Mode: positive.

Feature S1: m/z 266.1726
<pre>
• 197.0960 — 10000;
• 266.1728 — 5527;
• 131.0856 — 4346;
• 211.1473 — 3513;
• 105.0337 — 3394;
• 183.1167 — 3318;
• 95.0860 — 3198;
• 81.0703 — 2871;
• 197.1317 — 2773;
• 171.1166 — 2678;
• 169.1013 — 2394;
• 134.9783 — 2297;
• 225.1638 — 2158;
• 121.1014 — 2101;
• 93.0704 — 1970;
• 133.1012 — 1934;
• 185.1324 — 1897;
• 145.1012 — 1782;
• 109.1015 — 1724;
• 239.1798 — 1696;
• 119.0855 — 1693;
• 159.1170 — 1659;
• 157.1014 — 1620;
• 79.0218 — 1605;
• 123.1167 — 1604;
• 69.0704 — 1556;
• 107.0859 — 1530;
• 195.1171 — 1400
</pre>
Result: Small ions: 123.1167 C9H15+, 109.1015 C8H13+, 95.0860 C7H11+, 81.0703 C6H9+, 69.0704 C5H9+. Retention time: 3.4 min.

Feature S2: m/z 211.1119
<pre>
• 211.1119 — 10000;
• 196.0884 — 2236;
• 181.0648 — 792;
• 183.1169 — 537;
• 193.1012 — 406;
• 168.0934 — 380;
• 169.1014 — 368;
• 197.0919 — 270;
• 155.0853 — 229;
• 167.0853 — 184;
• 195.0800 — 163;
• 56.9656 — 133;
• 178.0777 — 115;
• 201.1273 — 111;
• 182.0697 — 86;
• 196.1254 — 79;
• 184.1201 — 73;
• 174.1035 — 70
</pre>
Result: Small ions: 169.1014 C13H13+. Retention time: 4.1 min.

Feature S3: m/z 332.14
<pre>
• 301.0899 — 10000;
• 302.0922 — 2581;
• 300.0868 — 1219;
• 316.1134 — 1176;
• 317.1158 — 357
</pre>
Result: Tentative composition C18H20NO5+. What was isolated is the M+2 isotope of that ion. Retention time: 4.1 min.

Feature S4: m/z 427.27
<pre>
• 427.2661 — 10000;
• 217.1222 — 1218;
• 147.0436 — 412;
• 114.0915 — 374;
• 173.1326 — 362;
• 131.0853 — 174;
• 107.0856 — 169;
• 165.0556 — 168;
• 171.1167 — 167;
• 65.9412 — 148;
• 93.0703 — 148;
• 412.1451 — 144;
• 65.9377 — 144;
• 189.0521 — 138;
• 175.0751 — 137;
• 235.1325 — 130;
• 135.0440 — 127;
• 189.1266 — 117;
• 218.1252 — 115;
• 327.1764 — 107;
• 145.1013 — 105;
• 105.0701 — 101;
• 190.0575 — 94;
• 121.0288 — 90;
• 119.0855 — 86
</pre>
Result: Small ions: 173.1326 C13H17+, 171.1167 C13H15+, 145.1013 C11H13+, 131.0853 C10H11+, 119.0855 C9H11+, 114.0915 C6H12NO+, 107.0856 C8H11+, 105.0701 C8H9+, 93.0703 C7H9+. Retention time: 3.4 min.

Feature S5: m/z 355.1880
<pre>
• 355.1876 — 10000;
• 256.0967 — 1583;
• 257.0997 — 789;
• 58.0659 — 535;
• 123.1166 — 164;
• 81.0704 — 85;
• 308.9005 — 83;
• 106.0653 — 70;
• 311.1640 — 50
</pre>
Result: Small ions: 123.1166 C9H15+, 81.0704 C6H9+. Retention time: 3.6 min.

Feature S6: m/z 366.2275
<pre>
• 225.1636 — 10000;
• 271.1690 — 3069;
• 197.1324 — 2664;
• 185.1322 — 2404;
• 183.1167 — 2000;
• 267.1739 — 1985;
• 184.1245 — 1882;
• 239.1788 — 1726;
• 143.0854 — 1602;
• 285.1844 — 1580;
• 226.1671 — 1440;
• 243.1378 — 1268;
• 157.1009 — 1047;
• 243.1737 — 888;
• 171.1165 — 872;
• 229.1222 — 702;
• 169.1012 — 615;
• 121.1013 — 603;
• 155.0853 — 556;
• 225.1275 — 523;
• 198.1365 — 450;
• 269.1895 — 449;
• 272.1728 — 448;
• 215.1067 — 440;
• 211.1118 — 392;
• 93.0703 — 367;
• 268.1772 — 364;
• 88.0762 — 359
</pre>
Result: Small ions: 143.0854 C11H11+. Retention time: 3.9 min.

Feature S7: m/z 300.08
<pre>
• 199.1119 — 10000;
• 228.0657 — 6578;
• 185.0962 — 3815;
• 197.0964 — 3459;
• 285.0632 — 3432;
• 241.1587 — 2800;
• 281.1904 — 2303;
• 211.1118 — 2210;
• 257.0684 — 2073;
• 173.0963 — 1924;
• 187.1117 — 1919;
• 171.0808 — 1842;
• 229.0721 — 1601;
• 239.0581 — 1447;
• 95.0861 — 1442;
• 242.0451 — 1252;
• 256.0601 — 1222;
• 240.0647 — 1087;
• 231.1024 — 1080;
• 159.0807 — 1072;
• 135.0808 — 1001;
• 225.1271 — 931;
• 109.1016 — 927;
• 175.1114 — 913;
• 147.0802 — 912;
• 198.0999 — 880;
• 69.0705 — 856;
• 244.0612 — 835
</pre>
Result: Small ions: 135.0808 C9H11O+, 95.0861 C7H11+. Retention time: 4.1 min.

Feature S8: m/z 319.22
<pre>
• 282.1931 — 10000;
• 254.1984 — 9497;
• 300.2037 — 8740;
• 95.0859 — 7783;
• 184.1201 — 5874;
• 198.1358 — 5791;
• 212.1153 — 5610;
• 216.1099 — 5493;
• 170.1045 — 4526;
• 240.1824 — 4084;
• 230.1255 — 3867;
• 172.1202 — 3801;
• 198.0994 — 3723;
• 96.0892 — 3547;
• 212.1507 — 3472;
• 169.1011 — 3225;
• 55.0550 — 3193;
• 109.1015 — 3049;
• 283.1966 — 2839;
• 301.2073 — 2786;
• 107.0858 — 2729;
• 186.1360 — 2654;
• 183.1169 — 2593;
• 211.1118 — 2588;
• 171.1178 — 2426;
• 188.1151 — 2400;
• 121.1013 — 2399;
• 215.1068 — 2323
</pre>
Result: Small ions: 109.1015 C8H13+, 107.0858 C8H11+, 95.0859 C7H11+. Retention time: 3.7 min.

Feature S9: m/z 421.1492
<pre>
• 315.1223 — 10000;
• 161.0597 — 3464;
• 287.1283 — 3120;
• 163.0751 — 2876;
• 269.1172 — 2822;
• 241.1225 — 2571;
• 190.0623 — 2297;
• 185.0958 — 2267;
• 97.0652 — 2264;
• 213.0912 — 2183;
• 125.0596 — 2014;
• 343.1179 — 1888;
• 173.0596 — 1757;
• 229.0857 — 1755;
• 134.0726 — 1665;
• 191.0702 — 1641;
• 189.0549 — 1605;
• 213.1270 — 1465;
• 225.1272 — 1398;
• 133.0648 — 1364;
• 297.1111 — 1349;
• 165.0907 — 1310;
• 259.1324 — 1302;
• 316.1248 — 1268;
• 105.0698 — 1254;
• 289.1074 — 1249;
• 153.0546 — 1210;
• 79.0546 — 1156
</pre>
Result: Small ions: 153.0546 C8H9O3+, 125.0596 C7H9O2+, 105.0698 C8H9+, 97.0652 C6H9O+, 79.0546 C6H7+. Retention time: 3.5 min.

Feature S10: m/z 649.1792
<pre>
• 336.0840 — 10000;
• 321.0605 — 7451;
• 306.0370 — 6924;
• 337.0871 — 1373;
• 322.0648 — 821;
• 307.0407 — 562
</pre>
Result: No confident match or formula. Retention time: 3.8 min.

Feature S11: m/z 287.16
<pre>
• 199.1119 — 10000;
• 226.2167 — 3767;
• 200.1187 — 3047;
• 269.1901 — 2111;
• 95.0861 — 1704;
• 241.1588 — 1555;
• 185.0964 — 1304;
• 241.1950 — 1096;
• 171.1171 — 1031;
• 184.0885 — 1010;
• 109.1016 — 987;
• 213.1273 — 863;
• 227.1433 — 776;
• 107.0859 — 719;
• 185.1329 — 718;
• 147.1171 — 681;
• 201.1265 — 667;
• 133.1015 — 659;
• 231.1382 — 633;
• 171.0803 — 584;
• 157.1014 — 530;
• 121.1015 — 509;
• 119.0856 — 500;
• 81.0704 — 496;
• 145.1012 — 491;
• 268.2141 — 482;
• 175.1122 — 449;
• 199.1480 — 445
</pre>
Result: Small ions: 109.1016 C8H13+, 107.0859 C8H11+, 95.0861 C7H11+. Retention time: 4.1 min.

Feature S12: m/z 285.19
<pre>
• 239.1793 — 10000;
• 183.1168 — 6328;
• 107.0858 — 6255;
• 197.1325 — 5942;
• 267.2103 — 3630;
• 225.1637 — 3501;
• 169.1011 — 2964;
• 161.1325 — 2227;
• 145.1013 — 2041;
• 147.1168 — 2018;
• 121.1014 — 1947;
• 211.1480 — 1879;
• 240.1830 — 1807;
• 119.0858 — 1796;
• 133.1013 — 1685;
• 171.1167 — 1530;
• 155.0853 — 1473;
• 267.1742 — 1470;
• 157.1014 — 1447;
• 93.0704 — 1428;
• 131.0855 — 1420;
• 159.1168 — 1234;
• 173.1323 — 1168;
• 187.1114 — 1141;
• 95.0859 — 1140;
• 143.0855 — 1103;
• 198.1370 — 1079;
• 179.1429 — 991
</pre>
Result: Small ions: 107.0858 C8H11+, 95.0859 C7H11+, 93.0704 C7H9+. Retention time: 3.9 min.

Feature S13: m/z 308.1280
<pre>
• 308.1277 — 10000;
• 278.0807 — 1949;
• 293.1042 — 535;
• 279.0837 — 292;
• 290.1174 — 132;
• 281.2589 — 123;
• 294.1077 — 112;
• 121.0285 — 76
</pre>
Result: No annotation. Retention time: 3.8 min.

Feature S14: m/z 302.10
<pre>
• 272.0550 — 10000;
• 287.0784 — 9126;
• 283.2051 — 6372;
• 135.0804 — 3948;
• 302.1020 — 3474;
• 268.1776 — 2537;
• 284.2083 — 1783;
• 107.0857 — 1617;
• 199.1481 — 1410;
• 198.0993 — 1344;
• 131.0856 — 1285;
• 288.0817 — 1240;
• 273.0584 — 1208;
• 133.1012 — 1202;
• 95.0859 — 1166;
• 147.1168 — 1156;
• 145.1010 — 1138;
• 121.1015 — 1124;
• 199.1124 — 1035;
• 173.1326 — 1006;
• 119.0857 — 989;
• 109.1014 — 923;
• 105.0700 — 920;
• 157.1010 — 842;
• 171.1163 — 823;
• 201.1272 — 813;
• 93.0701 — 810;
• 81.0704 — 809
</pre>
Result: Small ions: 147.1168 C11H15+, 145.1010 C11H13+, 135.0804 C9H11O+, 133.1012 C10H13+, 131.0856 C10H11+, 119.0857 C9H11+, 109.1014 C8H13+, 107.0857 C8H11+, 105.0700 C8H9+, 95.0859 C7H11+, 93.0701 C7H9+, 81.0704 C6H9+. Retention time: 3.9 min.

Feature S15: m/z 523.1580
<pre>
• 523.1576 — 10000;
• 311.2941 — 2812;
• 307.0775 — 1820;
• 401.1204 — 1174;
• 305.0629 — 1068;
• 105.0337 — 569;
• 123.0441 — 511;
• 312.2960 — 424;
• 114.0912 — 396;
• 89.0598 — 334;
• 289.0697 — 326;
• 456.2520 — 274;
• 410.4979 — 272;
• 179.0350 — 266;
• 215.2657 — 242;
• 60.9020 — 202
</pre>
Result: Small ions: 123.0441 C7H7O2+, 114.0912 C6H12NO+, 89.0598 C4H9O2+. Retention time: 3.3 min.

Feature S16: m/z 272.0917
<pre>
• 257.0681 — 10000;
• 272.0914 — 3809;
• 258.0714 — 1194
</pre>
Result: Not annotated. Retention time: 3.9 min.

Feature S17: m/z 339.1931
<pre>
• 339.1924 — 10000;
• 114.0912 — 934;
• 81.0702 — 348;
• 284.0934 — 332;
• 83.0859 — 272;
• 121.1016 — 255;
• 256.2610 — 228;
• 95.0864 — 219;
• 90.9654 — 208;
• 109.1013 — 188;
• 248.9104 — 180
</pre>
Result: Small ions: 114.0912 C6H12NO+, 109.1013 C8H13+, 83.0859 C6H11+, 81.0702 C6H9+. Retention time: 3.7 min.

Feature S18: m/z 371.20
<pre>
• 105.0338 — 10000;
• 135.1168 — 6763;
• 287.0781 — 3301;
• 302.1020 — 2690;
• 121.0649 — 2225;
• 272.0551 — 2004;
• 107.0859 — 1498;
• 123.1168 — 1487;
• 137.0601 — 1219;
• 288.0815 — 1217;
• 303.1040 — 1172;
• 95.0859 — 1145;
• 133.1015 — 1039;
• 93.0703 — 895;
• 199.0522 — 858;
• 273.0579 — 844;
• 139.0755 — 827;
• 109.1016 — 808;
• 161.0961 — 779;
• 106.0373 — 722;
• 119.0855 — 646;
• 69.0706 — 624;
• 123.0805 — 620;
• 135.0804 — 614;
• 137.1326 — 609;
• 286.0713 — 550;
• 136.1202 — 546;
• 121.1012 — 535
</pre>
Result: Small ions: 161.0961 C11H13O+, 137.1326 C10H17+, 137.0601 C8H9O2+, 135.1168 C10H15+, 135.0804 C9H11O+, 133.1015 C10H13+, 123.1168 C9H15+, 123.0805 C8H11O+, 121.0649 C8H9O+, 119.0855 C9H11+, 109.1016 C8H13+, 107.0859 C8H11+, 95.0859 C7H11+, 93.0703 C7H9+. Retention time: 3.8 min.

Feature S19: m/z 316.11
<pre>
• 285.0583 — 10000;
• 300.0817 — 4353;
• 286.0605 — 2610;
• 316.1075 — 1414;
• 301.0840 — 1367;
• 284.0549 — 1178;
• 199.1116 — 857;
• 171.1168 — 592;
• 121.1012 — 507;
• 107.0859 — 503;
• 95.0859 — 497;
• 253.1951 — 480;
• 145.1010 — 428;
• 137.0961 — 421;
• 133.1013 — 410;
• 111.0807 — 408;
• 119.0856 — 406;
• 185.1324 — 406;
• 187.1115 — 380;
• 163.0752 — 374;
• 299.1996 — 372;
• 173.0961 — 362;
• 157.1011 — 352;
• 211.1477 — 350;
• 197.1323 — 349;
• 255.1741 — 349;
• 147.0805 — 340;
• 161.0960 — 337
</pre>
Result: Small ions: 171.1168 C13H15+, 107.0859 C8H11+. Retention time: 3.8 min.

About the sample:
Species: Euphorbiaceae
Mass spectrometer: Q-Exactive Plus
Study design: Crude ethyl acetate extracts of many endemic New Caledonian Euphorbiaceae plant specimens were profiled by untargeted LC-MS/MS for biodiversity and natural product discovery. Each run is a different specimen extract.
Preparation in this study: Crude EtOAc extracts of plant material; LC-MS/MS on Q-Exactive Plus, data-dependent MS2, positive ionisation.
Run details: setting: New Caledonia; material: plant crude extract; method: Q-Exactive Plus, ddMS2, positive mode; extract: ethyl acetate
Dataset: New Caledonian Euphorbiaceae part2
Accession: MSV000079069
